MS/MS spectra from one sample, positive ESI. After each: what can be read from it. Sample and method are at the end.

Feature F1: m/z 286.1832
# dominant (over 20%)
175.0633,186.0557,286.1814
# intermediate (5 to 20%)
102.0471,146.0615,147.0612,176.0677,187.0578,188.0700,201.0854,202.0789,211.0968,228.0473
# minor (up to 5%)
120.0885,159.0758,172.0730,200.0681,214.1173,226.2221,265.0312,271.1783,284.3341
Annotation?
C18H24NO2+; most likely C18H23NO2 as [M+H]+. No structure assigned. (p = 0.75). Retention time: 8.1 min.
Possible structures for C18H23NO2 [M+H]+ (probability): 1-hydroxy-2-(non-1-en-1-yl)quinolin-4-one, CCCCCCCC=Cc1cc(=O)c2ccccc2n1O: 15%; 1-hydroxy-2-[(E)-non-2-enyl]quinolin-4-one, CCCCCCC=CCc1cc(=O)c2ccccc2n1O: 5%; none of these: 80%
Annotated peaks: 146.0615 = C9H8NO+; 186.0557 = C11H8NO2+; 188.0700 = C11H10NO2+; 286.1814 = C18H24NO2+ (precursor)

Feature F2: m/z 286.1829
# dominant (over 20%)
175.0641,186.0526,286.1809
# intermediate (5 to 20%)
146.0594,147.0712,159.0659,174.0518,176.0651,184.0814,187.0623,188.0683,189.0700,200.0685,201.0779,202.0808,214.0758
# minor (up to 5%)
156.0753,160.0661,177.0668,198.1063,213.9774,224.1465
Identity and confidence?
Ion formula probably C18H24NO2+. A better scan would help confirm this. Retention time: 8.1 min.

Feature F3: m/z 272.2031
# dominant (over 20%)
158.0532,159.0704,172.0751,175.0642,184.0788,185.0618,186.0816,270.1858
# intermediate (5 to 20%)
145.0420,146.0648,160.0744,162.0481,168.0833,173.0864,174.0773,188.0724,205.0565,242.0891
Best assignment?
C18H26NO+; most likely C18H25NO as [M+H]+. No structure assigned. Retention time: 8.2 min.

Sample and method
Organism: Pseudomonas aeruginosa
Mass spectrometer: microTOF LC
This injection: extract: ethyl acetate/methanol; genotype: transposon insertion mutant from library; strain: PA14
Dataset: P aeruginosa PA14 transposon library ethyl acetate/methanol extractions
